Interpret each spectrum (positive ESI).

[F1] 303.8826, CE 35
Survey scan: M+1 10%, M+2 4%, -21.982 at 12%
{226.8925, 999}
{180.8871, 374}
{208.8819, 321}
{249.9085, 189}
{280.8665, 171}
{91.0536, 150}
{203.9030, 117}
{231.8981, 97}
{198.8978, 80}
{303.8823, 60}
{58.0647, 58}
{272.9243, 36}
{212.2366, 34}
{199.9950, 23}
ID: Reads as inorganic or metal-containing ion. Elutes at 454 s.

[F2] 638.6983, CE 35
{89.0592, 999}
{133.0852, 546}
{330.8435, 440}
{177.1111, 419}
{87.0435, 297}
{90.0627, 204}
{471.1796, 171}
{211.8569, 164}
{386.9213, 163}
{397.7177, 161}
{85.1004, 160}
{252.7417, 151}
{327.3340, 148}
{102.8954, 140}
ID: No formula scored well. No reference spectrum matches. The spectrum may be mixed. Elutes at 454 s.

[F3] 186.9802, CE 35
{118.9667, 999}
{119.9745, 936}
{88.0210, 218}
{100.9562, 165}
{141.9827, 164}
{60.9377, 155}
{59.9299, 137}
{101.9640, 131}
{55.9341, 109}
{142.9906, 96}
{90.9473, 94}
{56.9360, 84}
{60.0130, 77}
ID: Reads as inorganic or metal-containing ion. Elutes at 455 s.

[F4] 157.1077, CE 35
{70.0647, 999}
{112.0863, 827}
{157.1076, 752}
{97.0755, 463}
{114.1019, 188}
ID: Losses from the precursor: HNCO to 114.1019, CH3NO to 112.0863. Peaks explained: 114.1019 C5H12N3+, 112.0863 C5H10N3+, 97.0755 C5H9N2+, 70.0647 C4H8N+. The ion is C6H13N4O+. Elutes at 455 s.
Candidates, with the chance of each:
- Arginine, NC(N)=NCCCC(N)C(=O)O as [M+H-H2O]+ (30%)
- 1-carbamimidoylpyrrolidine-2-carboxamide, N=C(N)N1CCCC1C(N)=O as [M+H]+ (7%)
- 3-amino-2-oxopiperidine-1-carboximidamide, N=C(N)N1CCCC(N)C1=O as [M+H]+ (6%)
- 2-amino-4-(3-aminopropyl)-1,4-dihydroimidazol-5-one, NCCCC1N=C(N)NC1=O as [M+H]+ (5%)
- other (52%)

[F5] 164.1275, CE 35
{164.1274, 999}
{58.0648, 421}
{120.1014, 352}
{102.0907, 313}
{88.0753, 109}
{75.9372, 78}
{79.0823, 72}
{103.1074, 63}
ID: Assigned ions: 120.1014 C5H14NO2+, 102.0907 C5H12NO+, 88.0753 C4H10NO+, 58.0648 C3H8N+. [M]+ of C7H18NO3, probably tris(2-hydroxyethyl)-methylazanium, C[N+](CCO)(CCO)CCO. Elutes at 456 s.
Candidates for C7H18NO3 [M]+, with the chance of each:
- tris(2-hydroxyethyl)-methylazanium, C[N+](CCO)(CCO)CCO (74%)
- other (26%)

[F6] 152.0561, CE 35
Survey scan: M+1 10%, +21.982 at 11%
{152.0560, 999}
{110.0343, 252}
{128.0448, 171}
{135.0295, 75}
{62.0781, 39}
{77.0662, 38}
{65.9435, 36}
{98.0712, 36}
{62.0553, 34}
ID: Losses from the precursor: NH3 to 135.0295. Fragment formulas: 135.0295 C5H3N4O+, 110.0343 C4H4N3O+. The ion is C5H6N5O+. Elutes at 457 s.

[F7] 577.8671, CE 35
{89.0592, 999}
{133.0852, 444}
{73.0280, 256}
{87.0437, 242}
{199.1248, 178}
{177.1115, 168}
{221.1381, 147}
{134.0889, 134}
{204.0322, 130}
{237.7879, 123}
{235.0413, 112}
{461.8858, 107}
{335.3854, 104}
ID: No formula scored well. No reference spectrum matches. The spectrum may be mixed. Elutes at 457 s.

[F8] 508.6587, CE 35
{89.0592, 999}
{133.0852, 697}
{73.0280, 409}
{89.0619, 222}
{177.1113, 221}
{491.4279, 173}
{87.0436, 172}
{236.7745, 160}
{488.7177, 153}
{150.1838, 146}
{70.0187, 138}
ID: No formula scored well. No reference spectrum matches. The spectrum may be mixed. Elutes at 458 s.

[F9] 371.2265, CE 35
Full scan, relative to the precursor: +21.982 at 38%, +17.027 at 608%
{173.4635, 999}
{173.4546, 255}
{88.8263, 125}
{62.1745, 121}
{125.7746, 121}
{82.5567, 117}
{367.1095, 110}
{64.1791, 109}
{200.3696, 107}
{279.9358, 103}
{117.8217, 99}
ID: Tentative composition C16H35O9+. Possibly formed in the source. Much of the strong signal is not assigned to this ion. Elutes at 459 s.

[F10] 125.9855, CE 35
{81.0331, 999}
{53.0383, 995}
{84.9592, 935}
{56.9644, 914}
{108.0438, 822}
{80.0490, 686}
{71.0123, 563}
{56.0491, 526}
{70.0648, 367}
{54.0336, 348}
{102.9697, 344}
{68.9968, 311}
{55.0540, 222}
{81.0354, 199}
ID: No formula scored well. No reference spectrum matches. The spectrum may be mixed. Elutes at 459 s.

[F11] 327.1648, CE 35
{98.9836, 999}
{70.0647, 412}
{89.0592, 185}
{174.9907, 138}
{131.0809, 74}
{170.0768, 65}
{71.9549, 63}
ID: No formula scored well. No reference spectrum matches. The spectrum may be mixed. Elutes at 461 s.

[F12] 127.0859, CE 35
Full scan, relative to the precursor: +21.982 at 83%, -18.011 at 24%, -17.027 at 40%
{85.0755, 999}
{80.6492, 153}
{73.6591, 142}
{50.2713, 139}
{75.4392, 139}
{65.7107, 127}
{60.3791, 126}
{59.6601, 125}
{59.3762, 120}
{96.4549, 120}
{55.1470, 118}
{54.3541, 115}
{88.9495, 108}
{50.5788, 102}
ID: Losses from the precursor: C2H2O to 85.0755. The ion is C6H11N2O+. This scan alone may not settle the call. Much of the strong signal is not assigned to this ion. Elutes at 461 s.

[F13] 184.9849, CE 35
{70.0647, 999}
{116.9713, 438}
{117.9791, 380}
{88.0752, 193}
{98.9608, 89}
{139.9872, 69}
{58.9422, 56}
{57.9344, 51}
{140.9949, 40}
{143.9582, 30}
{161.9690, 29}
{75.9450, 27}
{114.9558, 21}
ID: Reads as inorganic or metal-containing ion. The spectrum may be mixed. Elutes at 463 s.

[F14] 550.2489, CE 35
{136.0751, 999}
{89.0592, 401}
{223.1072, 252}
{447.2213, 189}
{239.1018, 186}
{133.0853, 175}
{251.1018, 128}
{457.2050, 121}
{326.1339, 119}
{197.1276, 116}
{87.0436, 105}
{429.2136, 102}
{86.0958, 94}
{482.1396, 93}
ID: Fragments: 223.1072 C11H15N2O3+, 136.0751 C8H10NO+, 89.0592 C4H9O2+. Likely formula C25H35N5O9 ([M+H]+, ion C25H36N5O9+). The spectrum may be mixed. Elutes at 463 s.

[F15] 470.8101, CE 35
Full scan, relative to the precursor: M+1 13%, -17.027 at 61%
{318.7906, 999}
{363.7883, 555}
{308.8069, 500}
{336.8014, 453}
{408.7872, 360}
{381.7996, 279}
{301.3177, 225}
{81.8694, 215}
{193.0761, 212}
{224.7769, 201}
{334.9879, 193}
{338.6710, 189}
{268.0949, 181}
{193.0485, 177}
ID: Reads as inorganic or metal-containing ion. Elutes at 464 s.

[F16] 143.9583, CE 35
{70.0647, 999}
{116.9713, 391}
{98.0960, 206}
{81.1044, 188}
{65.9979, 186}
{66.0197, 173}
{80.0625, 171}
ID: Reads as inorganic or metal-containing ion. This scan alone may not settle the call. Elutes at 464 s.

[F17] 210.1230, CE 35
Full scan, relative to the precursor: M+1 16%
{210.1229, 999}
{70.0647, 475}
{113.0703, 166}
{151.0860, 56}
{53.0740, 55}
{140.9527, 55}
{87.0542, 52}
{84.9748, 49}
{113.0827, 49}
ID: Main product ions: 151.0860 C8H11N2O+, 113.0703 C5H9N2O+, 70.0647 C4H8N+. Likely formula C10H15N3O2 ([M+H]+, ion C10H16N3O2+). Elutes at 464 s.

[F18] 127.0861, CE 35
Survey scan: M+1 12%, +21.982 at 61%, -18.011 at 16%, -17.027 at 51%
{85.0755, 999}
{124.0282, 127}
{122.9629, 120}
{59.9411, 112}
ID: Losses from the precursor: C2H2O to 85.0755. Likely formula C6H10N2O ([M+H]+, ion C6H11N2O+). Elutes at 465 s.

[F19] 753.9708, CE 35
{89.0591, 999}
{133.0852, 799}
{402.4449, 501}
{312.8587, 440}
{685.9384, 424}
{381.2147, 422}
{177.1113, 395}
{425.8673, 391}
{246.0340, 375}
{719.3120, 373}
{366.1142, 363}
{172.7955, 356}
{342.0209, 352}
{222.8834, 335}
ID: No formula scored well. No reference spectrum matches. The spectrum may be mixed. Elutes at 465 s.

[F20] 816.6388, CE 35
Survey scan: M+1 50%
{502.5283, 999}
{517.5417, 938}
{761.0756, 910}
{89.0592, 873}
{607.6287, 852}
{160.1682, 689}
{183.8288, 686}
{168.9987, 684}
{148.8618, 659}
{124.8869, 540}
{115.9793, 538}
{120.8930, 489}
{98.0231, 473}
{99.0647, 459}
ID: Tentative composition C42H90NO13+. This scan alone may not settle the call. Elutes at 466 s.

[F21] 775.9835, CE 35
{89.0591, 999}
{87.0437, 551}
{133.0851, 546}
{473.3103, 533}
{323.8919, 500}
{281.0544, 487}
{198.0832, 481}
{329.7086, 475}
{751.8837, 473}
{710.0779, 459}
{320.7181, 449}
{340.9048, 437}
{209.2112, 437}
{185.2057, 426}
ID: No formula scored well. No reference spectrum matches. The spectrum may be mixed. Elutes at 466 s.

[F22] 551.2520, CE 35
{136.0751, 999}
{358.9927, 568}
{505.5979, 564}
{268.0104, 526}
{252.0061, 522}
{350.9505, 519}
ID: The ion is C25H36N5O9+. What was isolated is the M+1 isotope of that ion. Elutes at 466 s.

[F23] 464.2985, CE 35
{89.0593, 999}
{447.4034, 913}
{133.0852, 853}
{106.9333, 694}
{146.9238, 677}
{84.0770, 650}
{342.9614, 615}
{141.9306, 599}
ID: The ion is C26H42NO6+. This scan alone may not settle the call. Much of the strong signal is not assigned to this ion. The spectrum may be mixed. Elutes at 467 s.

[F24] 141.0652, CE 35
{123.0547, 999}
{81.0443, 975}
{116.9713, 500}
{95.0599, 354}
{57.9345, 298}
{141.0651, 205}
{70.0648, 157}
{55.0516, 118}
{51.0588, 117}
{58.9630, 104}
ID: Losses from the precursor: H2O to 123.0547, CH2O2 to 95.0599, C2H4O2 to 81.0443. Peaks explained: 123.0547 C6H7N2O+, 81.0443 C4H5N2+. [M+H]+ of C6H8N2O2; best candidate, uncertain: imidazole propionate, O=C(O)CCc1c[nH]cn1. The spectrum may be mixed. Elutes at 467 s.
Candidates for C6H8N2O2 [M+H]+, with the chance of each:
- imidazole propionate, O=C(O)CCc1c[nH]cn1 (51%)
- 2-(1,2-dihydropyrazin-2-yl)acetic acid, O=C(O)CC1C=NC=CN1 (5%)
- other (44%)

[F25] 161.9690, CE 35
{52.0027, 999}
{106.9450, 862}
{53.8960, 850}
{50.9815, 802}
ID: Reads as inorganic or metal-containing ion. Elutes at 468 s.

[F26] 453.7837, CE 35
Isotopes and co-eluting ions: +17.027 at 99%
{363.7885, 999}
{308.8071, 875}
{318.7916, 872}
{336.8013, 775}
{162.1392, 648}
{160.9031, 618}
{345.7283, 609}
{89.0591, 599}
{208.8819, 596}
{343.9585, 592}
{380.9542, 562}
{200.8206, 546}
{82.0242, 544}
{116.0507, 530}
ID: Reads as inorganic or metal-containing ion. Elutes at 468 s.

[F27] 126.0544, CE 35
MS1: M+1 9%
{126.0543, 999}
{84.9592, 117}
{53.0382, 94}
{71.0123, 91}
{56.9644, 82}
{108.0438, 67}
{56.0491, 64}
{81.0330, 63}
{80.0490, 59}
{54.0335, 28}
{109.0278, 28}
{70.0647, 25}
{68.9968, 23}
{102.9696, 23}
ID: Losses from the precursor: NH3 to 109.0278, H2O to 108.0438, CH3NO to 81.0330, CH2O2 to 80.0490. Fragment formulas: 71.0123 C3H3O2+, 53.0382 C4H5+. Likely formula C6H7NO2 ([M+H]+, ion C6H8NO2+). Elutes at 469 s.
Candidates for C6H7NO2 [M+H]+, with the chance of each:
- 7-methyl-4H-1,4-oxazepin-5-one, CC1=CC(=O)NC=CO1 (9%)
- 2-methyl-4H-1,4-oxazepin-5-one, CC1=CNC(=O)C=CO1 (6%)
- Cc1occc(=O)c1N (in silico) (4%)
- 2-methyl-1,4-oxazepin-6-ol, CC1=CN=CC(O)=CO1 (3%)
- Cc1c(N)occc1=O (in silico) (3%)
- other (75%)

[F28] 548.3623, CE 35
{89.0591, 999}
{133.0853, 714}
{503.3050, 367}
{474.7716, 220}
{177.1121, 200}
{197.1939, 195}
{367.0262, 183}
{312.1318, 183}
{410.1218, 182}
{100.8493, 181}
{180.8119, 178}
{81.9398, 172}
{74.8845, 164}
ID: Likely formula C24H50O12 ([M+NH4]+, ion C24H54NO12+). This scan alone may not settle the call. Elutes at 469 s.
Candidates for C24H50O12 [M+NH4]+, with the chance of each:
- OCCOCCOCCOCCOCCOCCCCOCCOCCOCCOCCOCCO (in silico) (11%)
- other (89%)

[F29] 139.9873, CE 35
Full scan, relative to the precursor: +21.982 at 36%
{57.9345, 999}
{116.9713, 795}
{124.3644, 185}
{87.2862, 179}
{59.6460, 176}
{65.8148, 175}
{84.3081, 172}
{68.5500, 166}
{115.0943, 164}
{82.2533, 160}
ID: Reads as inorganic or metal-containing ion. This scan alone may not settle the call. Elutes at 470 s.

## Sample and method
Sample origin: Homo sapiens
Mass spectrometer: Obitrap ID-X Tribrid
Decomposition stage: Skeletonised
Clinical group: deceased body donor
Time: 219 days post-mortem
Method: HILIC, positive ESI, metabolomics
Material: tibial bone
Project: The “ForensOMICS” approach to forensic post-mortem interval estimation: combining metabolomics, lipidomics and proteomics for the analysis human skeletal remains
